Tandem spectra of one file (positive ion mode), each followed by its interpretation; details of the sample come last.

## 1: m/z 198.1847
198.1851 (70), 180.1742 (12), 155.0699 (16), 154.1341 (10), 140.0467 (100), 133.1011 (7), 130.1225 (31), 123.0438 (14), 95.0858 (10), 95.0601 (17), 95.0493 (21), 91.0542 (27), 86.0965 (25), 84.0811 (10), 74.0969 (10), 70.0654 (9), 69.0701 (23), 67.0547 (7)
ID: Tentative composition C12H24NO+. Observed at 3.2 min.
Fragment ions: 67.0547 = C5H7+; 69.0701 = C5H9+; 70.0654 = C4H8N+; 74.0969 = C4H12N+; 84.0811 = C5H10N+; 86.0965 = C5H12N+; 91.0542 = C7H7+; 95.0493 = C6H7O+; 95.0858 = C7H11+; 130.1225 = C7H16NO+ (C5H8 lost); 180.1742 = C12H22N+ (H2O lost); 198.1851 = precursor

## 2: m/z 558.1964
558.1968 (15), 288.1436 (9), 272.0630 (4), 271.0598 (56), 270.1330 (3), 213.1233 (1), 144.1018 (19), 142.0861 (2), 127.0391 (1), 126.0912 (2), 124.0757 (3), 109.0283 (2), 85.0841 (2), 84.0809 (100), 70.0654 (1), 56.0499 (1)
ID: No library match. Formula candidates: C28H32NO11+ (93% of fragment height). If C28H32NO11+: main product ions: 288.1436 C13H22NO6+, 271.0598 C15H11O5+. Observed at 3.2 min.

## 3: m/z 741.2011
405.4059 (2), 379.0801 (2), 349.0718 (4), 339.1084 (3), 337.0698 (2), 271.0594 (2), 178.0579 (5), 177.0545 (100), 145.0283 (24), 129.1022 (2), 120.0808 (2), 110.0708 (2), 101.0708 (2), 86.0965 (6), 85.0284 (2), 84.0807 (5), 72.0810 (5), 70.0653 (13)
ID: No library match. No formula scored well. Low-mass fragments fit 86.0965 C5H12N+, 84.0807 C5H10N+, 70.0653 C4H8N+. Observed at 3.2 min.

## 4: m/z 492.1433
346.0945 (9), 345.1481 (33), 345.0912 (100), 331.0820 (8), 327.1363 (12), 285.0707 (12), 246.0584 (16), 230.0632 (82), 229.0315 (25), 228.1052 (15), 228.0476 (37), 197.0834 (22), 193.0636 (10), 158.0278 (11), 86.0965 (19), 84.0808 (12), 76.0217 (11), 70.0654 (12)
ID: Reads as metal adduct ion. Observed at 3.2 min.

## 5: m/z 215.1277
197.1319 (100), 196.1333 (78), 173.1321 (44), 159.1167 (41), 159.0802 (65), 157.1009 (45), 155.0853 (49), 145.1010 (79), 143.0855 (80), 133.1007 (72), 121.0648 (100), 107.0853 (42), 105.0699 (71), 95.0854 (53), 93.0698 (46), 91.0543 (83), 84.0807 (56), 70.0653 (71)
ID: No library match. No formula scored well. Low-mass fragments fit 107.0853 C8H11+, 95.0854 C7H11+, 93.0698 C7H9+, 84.0807 C5H10N+, 70.0653 C4H8N+. Commonly read as 84.0807 (lysine or pipecolate immonium), 70.0653 (proline immonium), though other structures fit. Observed at 3.2 min.

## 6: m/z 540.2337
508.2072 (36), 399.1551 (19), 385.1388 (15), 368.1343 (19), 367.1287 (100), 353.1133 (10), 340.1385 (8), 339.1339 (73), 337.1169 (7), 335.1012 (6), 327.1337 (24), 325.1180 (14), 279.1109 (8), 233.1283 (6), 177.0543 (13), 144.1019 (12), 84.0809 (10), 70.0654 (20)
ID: Tentative composition C28H34N3O8+. Observed at 3.2 min.
Fragment ions: 70.0654 = C4H8N+; 84.0809 = C5H10N+; 144.1019 = C7H14NO2+; 177.0543 = C10H9O3+; 233.1283 = C13H17N2O2+; 325.1180 = C18H17N2O4+; 327.1337 = C18H19N2O4+; 335.1012 = C19H15N2O4+; 337.1169 = C19H17N2O4+; 339.1339 = C19H19N2O4+; 353.1133 = C19H17N2O5+; 367.1287 = C20H19N2O5+; 385.1388 = C20H21N2O6+; 399.1551 = C21H23N2O6+; 508.2072 = C27H30N3O7+ (CH4O lost)

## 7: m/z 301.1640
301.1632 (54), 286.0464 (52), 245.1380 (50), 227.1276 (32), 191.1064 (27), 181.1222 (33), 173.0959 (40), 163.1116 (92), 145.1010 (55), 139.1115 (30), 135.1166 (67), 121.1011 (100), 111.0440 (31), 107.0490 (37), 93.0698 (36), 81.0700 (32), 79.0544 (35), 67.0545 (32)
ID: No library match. No formula scored well. Losses from the precursor: C6H10O5 to 139.1115, C6H12O6 to 121.1011. Low-mass fragments fit 163.1116 C11H15O+, 139.1115 C9H15O+, 135.1166 C10H15+, 121.1011 C9H13+, 111.0440 C6H7O2+, 107.0490 C7H7O+, 93.0698 C7H9+, 81.0700 C6H9+, 79.0544 C6H7+, 67.0545 C5H7+. Observed at 3.2 min.

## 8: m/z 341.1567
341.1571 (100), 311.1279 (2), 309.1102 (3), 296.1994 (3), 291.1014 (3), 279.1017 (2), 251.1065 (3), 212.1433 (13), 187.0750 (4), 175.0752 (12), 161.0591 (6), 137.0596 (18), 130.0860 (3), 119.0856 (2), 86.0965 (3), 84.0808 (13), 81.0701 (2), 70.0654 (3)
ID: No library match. No formula scored well. Low-mass fragments fit 130.0860 C6H12NO2+, 119.0856 C9H11+, 86.0965 C5H12N+, 84.0808 C5H10N+, 81.0701 C6H9+, 70.0654 C4H8N+. Commonly read as 86.0965 (leucine or isoleucine immonium), 84.0808 (lysine or pipecolate immonium), 70.0654 (proline immonium), though other structures fit. Observed at 3.2 min.

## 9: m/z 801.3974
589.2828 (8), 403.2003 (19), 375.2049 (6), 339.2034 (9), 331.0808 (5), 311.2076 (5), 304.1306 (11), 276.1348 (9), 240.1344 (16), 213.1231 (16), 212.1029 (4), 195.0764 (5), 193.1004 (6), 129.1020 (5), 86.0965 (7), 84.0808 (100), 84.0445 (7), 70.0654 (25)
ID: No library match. No formula scored well. Low-mass fragments fit 86.0965 C5H12N+, 84.0808 C5H10N+, 84.0445 C4H6NO+, 70.0654 C4H8N+. Commonly read as 84.0808 (lysine or pipecolate immonium), 70.0654 (proline immonium), though other structures fit. Observed at 3.2 min.

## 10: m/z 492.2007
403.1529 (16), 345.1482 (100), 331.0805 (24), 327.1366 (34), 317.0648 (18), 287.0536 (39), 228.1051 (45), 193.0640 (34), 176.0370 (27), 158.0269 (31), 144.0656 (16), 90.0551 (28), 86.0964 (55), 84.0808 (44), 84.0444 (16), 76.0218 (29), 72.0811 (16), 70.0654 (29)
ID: Tentative composition C20H34N3O9S+. Observed at 3.2 min.
Fragment ions: 70.0654 = C4H8N+; 72.0811 = C4H10N+; 76.0218 = C2H6NS+; 84.0444 = C4H6NO+; 84.0808 = C5H10N+; 86.0964 = C5H12N+; 90.0551 = C3H8NO2+; 144.0656 = C6H10NO3+; 158.0269 = C6H8NO2S+; 176.0370 = C6H10NO3S+; 228.1051 = C11H18NO2S+; 287.0536 = C7H15N2O8S+; 317.0648 = C8H17N2O9S+; 327.1366 = C15H23N2O4S+; 331.0805 = C9H19N2O9S+; 345.1482 = C15H25N2O5S+; 403.1529 = C17H27N2O7S+ (C3H7NO2 lost)

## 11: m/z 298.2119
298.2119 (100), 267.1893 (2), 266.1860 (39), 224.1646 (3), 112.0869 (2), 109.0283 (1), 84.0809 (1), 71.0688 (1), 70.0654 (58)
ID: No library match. Formula candidates: C15H28N3O3+ (88% of fragment height). Top candidate: [M+H]+ of C15H27N3O3. If C15H28N3O3+: main product ions: 266.1860 C14H24N3O2+, 224.1646 C13H22NO2+, 70.0654 C4H8N+. Losses from the precursor: CH4O to 266.1860. Observed at 3.2 min.

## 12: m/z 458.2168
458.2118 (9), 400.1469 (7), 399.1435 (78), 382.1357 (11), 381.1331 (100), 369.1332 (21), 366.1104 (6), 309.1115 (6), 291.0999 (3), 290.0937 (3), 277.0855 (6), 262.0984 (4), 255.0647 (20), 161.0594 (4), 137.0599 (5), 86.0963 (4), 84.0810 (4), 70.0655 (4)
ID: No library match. No formula scored well. Losses from the precursor: C3H9N to 399.1435. Low-mass fragments fit 137.0599 C8H9O2+. Observed at 3.3 min.

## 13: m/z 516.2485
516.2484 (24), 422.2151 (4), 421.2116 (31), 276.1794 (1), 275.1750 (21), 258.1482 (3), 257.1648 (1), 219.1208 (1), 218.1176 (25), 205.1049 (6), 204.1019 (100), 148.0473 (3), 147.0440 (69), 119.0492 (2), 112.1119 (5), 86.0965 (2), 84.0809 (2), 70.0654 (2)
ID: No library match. Formula candidates: C30H34N3O5+ (96% of fragment height). Low-mass fragments fit 112.1119 C7H14N+. Observed at 3.3 min.

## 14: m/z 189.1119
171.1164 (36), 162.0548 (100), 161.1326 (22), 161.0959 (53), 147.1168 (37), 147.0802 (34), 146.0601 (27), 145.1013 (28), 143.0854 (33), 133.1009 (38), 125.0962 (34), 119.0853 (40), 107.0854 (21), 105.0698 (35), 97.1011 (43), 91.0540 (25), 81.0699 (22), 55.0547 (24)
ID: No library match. No formula scored well. Losses from the precursor: CH2O2 + H2O to 125.0962. Low-mass fragments fit 125.0962 C8H13O+, 97.1011 C7H13+, 81.0699 C6H9+, 55.0547 C4H7+. Observed at 3.3 min.

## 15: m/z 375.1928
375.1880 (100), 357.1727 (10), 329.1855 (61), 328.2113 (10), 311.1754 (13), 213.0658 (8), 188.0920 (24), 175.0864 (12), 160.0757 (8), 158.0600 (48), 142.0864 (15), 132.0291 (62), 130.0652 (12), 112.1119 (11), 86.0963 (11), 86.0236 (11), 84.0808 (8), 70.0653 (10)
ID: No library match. No formula scored well. Low-mass fragments fit 142.0864 C7H12NO2+, 130.0652 C9H8N+, 112.1119 C7H14N+, 86.0963 C5H12N+, 86.0236 C3H4NO2+, 84.0808 C5H10N+, 70.0653 C4H8N+. Commonly read as 130.0652 (indole methylene), 86.0963 (leucine or isoleucine immonium), 70.0653 (proline immonium), though other structures fit. Observed at 3.3 min.

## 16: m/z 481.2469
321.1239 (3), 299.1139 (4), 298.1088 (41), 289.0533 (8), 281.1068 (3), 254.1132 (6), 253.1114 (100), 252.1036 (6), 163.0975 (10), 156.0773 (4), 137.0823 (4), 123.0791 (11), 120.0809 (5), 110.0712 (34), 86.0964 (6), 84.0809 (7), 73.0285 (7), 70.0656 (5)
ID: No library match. Formula candidates: C23H37N4O5S+ (92% of fragment height). Low-mass fragments fit 163.0975 C8H11N4+, 110.0712 C5H8N3+, 86.0964 C5H12N+, 84.0809 C5H10N+, 73.0285 C3H5O2+. Commonly read as 110.0712 (histidine immonium), though other structures fit. Observed at 3.3 min.

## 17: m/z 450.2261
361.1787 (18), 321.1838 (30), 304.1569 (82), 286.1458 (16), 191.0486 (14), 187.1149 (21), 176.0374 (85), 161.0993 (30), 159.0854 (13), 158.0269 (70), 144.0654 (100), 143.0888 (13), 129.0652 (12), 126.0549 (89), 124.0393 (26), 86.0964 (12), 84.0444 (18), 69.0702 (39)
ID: Likely formula C19H35N3O7S ([M+H]+, ion C19H36N3O7S+). Observed at 3.3 min.
Fragment ions: 69.0702 = C5H9+; 84.0444 = C4H6NO+; 86.0964 = C5H12N+; 124.0393 = C6H6NO2+; 126.0549 = C6H8NO2+; 129.0652 = C5H9N2O2+; 143.0888 = C8H15S+; 144.0654 = C6H10NO3+; 158.0269 = C6H8NO2S+; 161.0993 = C8H17OS+; 176.0374 = C6H10NO3S+; 187.1149 = C10H19OS+; 304.1569 = C14H26NO4S+; 321.1838 = C14H29N2O4S+; 361.1787 = C16H29N2O5S+ (C3H7NO2 lost)

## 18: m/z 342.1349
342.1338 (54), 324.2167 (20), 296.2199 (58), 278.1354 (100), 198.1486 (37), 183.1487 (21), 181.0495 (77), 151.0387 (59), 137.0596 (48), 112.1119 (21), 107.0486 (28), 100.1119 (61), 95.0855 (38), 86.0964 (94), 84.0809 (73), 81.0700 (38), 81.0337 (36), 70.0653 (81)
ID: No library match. No formula scored well. Low-mass fragments fit 112.1119 C7H14N+, 100.1119 C6H14N+, 95.0855 C7H11+, 86.0964 C5H12N+, 84.0809 C5H10N+, 81.0700 C6H9+, 81.0337 C5H5O+, 70.0653 C4H8N+. Commonly read as 86.0964 (leucine or isoleucine immonium), 84.0809 (lysine or pipecolate immonium), 70.0653 (proline immonium), though other structures fit. Observed at 3.3 min.

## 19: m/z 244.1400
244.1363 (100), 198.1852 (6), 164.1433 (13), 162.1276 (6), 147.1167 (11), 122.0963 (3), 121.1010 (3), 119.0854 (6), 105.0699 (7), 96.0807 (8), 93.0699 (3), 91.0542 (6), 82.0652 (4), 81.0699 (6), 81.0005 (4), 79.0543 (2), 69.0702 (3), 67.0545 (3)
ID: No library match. No formula scored well. Low-mass fragments fit 164.1433 C11H18N+, 162.1276 C11H16N+, 147.1167 C11H15+, 122.0963 C8H12N+, 121.1010 C9H13+, 119.0854 C9H11+, 96.0807 C6H10N+, 91.0542 C7H7+. Commonly read as 91.0542 (benzyl or tropylium), though other structures fit. Observed at 3.3 min.

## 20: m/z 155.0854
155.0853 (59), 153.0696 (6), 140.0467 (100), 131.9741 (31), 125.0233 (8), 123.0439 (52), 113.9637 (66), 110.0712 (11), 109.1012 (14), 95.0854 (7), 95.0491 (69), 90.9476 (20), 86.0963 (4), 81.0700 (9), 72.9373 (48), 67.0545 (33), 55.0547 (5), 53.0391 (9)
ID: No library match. No formula scored well. Low-mass fragments fit 53.0391 C4H5+. Observed at 3.4 min.

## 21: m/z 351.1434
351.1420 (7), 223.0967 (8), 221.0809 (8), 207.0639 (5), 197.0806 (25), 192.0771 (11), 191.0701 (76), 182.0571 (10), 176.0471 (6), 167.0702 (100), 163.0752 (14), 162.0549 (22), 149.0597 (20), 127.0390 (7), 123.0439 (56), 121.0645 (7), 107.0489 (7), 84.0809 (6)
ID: Likely formula C18H22O7 ([M+H]+, ion C18H23O7+). Observed at 3.4 min.
Fragment ions: 107.0489 = C7H7O+; 121.0645 = C8H9O+; 123.0439 = C7H7O2+; 127.0390 = C6H7O3+; 149.0597 = C9H9O2+; 163.0752 = C10H11O2+; 167.0702 = C9H11O3+; 191.0701 = C11H11O3+; 192.0771 = C11H12O3+•; 197.0806 = C10H13O4+; 221.0809 = C12H13O4+; 223.0967 = C12H15O4+; 351.1420 = precursor

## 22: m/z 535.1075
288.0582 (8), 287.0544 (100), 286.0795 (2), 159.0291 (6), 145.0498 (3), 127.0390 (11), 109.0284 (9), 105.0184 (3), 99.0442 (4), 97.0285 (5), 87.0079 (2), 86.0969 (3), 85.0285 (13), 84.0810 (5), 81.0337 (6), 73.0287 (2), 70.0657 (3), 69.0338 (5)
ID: Likely UNII-Y21Y84KXUM, O=C(O)CC(=O)OCC1OC(Oc2c(-c3ccc(O)cc3)oc3cc(O)cc(O)c3c2=O)C(O)C(O)C1O or a close isomer (C24H22O14, [M+H]+). Observed at 3.4 min.
Chance of each structure for C24H22O14 [M+H]+: UNII-Y21Y84KXUM, O=C(O)CC(=O)OCC1OC(Oc2c(-c3ccc(O)cc3)oc3cc(O)cc(O)c3c2=O)C(O)C(O)C1O: 0.75; none of these: 0.25
Fragment ions: 69.0338 = C4H5O+; 81.0337 = C5H5O+; 85.0285 = C4H5O2+; 97.0285 = C5H5O2+; 109.0284 = C6H5O2+; 127.0390 = C6H7O3+; 159.0291 = C6H7O5+; 287.0544 = C15H11O6+

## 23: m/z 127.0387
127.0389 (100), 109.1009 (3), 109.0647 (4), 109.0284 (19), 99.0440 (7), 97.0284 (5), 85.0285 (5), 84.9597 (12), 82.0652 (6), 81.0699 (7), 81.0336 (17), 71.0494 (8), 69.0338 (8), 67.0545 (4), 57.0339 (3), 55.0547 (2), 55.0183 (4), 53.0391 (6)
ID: Composition C6H7O3+; not identified further. This scan alone may not settle the call. Observed at 3.4 min.
Fragment ions: 53.0391 = C4H5+ (C2H2O3 lost); 55.0183 = C3H3O+ (C3H4O2 lost); 55.0547 = C4H7+ (C2O3 lost); 57.0339 = C3H5O+ (C3H2O2 lost); 69.0338 = C4H5O+ (C2H2O2 lost); 71.0494 = C4H7O+ (C2O2 lost); 81.0336 = C5H5O+ (CH2O2 lost); 85.0285 = C4H5O2+ (C2H2O lost); 97.0284 = C5H5O2+ (CH2O lost); 99.0440 = C5H7O2+ (CO lost); 109.0284 = C6H5O2+ (H2O lost); 127.0389 = precursor

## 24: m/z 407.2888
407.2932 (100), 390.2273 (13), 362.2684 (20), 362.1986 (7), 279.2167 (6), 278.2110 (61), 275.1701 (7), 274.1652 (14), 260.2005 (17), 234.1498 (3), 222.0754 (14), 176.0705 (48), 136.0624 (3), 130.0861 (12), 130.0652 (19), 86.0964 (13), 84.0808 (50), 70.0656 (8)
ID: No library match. Formula candidates: C23H39N2O4+ (77% of fragment height). Losses from the precursor: CH3NO to 362.2684. Low-mass fragments fit 130.0861 C6H12NO2+, 130.0652 C9H8N+, 86.0964 C5H12N+, 84.0808 C5H10N+, 70.0656 C4H8N+. Commonly read as 130.0652 (indole methylene), 84.0808 (lysine or pipecolate immonium), though other structures fit. Observed at 3.5 min.

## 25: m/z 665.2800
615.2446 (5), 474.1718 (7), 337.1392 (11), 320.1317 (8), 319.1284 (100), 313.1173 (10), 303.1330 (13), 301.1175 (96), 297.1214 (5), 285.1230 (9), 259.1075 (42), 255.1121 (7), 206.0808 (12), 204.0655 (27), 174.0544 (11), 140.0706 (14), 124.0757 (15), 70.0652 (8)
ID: Tentative composition C34H41N4O10+. This scan alone may not settle the call. Observed at 3.5 min.
Fragment ions: 70.0652 = C4H8N+; 124.0757 = C7H10NO+; 140.0706 = C7H10NO2+; 174.0544 = C10H8NO2+; 204.0655 = C11H10NO3+; 206.0808 = C11H12NO3+; 255.1121 = C15H15N2O2+; 259.1075 = C14H15N2O3+; 285.1230 = C16H17N2O3+; 301.1175 = C16H17N2O4+; 303.1330 = C16H19N2O4+; 313.1173 = C17H17N2O4+; 319.1284 = C16H19N2O5+; 337.1392 = C16H21N2O6+; 615.2446 = C33H35N4O8+ (CH6O2 lost)

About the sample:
Source given for the study: C57BL/6N
Mass spectrometer: Q Exactive
Preparation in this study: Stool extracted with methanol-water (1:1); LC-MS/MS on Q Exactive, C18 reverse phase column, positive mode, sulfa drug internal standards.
Time: surgery
Material: control food
Extract: methanol-water (1:1)
Latitude and longitude as deposited: 42.06 N, 87.67 W
Method: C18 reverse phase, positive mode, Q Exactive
Study: ONR Primary - Stool
Tags: sleep, GNPS, ONR, Stool, Metabolomics
Repository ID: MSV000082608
